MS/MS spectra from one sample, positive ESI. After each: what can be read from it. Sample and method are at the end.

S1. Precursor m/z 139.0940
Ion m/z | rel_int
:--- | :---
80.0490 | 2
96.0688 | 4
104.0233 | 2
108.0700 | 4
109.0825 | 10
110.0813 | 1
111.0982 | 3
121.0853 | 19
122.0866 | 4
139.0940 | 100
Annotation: Losses from the precursor: CO to 111.0982, CH2O to 109.0825. Fragments with one fitting formula: 121.0853 C5H13O3+. Formula: undetermined. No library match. It comes off at 3.4 min.

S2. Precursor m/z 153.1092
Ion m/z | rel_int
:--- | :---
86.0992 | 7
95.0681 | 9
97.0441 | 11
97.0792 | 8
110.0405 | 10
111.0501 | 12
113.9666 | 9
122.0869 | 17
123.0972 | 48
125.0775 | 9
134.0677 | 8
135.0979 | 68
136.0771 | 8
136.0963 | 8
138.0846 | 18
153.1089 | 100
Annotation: Losses from the precursor: H2O to 135.0979, C2H4 to 125.0775, CH2O to 123.0972. Formula: undetermined. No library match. It comes off at 3.4 min.

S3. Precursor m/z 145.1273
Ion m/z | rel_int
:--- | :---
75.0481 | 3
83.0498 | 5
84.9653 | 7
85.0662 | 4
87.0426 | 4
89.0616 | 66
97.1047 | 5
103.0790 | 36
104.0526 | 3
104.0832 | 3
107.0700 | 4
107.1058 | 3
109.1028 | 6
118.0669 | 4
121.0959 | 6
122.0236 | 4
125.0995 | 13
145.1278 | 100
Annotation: Losses from the precursor: C3H6 to 103.0790. Formula: undetermined. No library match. It comes off at 3.5 min.

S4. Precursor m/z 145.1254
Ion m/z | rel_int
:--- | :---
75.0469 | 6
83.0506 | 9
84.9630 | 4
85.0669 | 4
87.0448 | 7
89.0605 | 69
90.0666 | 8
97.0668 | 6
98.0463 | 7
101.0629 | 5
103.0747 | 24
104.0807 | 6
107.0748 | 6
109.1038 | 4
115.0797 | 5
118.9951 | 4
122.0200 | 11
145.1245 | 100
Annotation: Formula: undetermined. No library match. It comes off at 3.5 min.

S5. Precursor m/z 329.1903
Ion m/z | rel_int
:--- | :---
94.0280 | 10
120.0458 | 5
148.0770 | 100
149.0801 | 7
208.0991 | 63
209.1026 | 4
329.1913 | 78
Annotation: Tentative formulas, best first: C16H29N2O3S+, score 0.10. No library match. It comes off at 3.5 min.

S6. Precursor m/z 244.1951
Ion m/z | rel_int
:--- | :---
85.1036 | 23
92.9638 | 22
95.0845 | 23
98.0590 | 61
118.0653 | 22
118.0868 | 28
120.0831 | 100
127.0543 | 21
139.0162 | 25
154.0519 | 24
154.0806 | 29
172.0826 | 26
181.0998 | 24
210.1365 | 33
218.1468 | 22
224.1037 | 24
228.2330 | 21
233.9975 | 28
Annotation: Formula: undetermined. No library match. It comes off at 3.5 min.

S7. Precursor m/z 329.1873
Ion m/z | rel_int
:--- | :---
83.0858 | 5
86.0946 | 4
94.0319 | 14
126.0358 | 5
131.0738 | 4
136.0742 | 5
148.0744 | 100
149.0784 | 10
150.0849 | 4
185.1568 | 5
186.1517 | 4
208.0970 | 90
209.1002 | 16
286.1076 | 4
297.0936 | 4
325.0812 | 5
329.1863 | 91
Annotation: Best ion formula, uncertain: C19H25N2O3+. Confidence 0.67. It comes off at 3.5 min.
Peak formulas, by exact mass: 83.0858 C6H11+; 86.0946 C5H12N+; 136.0742 C8H10NO+; 148.0744 C9H10NO+; 208.0970 C11H14NO3+; 329.1863 C19H25N2O3+ (precursor)

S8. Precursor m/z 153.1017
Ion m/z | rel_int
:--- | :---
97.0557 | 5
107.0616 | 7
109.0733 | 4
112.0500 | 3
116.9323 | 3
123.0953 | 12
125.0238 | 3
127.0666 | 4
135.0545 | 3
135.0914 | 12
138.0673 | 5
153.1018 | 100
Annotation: Likely formula C8H12N2O ([M+H]+, ion C8H13N2O+). It comes off at 3.5 min.

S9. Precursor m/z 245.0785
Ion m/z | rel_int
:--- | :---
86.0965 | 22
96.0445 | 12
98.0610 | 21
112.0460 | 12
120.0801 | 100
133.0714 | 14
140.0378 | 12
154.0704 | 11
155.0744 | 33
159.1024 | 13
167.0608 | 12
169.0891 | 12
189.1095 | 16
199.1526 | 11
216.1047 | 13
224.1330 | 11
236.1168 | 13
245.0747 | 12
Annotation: Fragments with one fitting formula: 98.0610 C5H8NO+, 86.0965 C5H12N+. Often a marker: 86.0965 (leucine or isoleucine immonium); isomers are possible. Formula: undetermined. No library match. It comes off at 3.5 min.

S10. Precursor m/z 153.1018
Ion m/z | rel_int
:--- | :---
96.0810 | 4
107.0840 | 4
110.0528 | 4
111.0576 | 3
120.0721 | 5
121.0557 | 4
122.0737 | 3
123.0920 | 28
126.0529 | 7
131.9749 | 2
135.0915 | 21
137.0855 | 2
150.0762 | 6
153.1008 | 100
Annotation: Likely formula C8H12N2O ([M+H]+, ion C8H13N2O+). Confidence 0.88. It comes off at 3.6 min.
Peak formulas, by exact mass: 96.0810 C6H10N+ loss of C2H3NO; 123.0920 C7H11N2+ loss of CH2O; 135.0915 C8H11N2+ loss of H2O; 153.1008 C8H13N2O+ (precursor)

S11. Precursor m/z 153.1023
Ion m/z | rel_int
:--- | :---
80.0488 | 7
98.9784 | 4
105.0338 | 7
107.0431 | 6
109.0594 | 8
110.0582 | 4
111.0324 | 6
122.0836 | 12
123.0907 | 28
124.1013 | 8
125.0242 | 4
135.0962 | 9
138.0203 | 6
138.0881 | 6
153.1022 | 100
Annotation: Best ion formula, uncertain: C8H13N2O+. It comes off at 3.6 min.

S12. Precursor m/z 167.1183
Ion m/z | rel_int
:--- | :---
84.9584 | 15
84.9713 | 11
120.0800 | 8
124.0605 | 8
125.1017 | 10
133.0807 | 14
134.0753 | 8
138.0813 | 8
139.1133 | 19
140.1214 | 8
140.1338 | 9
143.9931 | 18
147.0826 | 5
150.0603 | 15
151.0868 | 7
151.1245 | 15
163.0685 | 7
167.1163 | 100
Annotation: Ion formula C9H15N2O+; adduct and structure open. A better scan would help confirm this. It comes off at 3.6 min.

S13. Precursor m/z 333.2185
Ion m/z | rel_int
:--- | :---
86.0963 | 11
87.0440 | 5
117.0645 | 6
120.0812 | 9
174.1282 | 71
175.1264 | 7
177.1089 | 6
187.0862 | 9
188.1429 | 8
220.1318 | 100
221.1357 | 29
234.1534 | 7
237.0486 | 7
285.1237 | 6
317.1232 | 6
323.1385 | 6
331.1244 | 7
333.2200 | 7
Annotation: Likely formula C19H28N2O3 ([M+H]+, ion C19H29N2O3+). A better scan would help confirm this. Confidence 0.75. It comes off at 3.7 min.
Peak formulas, by exact mass: 86.0963 C5H12N+; 87.0440 C4H7O2+; 117.0645 C4H9N2O2+; 120.0812 C8H10N+; 174.1282 C12H16N+; 187.0862 C11H11N2O+; 188.1429 C13H18N+; 220.1318 C13H18NO2+; 333.2200 C19H29N2O3+ (precursor)

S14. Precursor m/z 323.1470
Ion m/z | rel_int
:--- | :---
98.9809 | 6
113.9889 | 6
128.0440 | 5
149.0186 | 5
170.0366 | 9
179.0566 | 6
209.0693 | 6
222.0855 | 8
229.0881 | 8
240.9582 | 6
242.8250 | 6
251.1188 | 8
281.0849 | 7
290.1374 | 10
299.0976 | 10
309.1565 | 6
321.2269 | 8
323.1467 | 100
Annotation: Best ion formula, uncertain: C15H24NaO6+. This ion alone may not settle the call. It comes off at 3.7 min.

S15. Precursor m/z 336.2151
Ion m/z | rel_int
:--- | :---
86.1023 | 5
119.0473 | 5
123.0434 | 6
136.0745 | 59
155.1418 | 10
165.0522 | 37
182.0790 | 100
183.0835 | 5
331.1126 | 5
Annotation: Likely C10:0 N-Acyl Tyrosine, CCCCCCCCCC(=O)NC(Cc1ccc(O)cc1)C(=O)O (C19H29NO4, [M+H]+). Confidence 0.75. It comes off at 3.8 min.
Peak formulas, by exact mass: 119.0473 C8H7O+; 123.0434 C7H7O2+; 136.0745 C8H10NO+ tyrosine immonium; 155.1418 C10H19O+; 182.0790 C9H12NO3+
Candidates for C19H29NO4 [M+H]+, with the chance of each: C10:0 N-Acyl Tyrosine, CCCCCCCCCC(=O)NC(Cc1ccc(O)cc1)C(=O)O, p=0.75; not listed, p=0.25

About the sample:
Species: Escherichia coli
Acquired on: maXis 4G
Medium: tryptic soy broth
Extract: solid-phase extraction, methanol eluate
Material: culture supernatant
Data set: AMG Bloom Attack
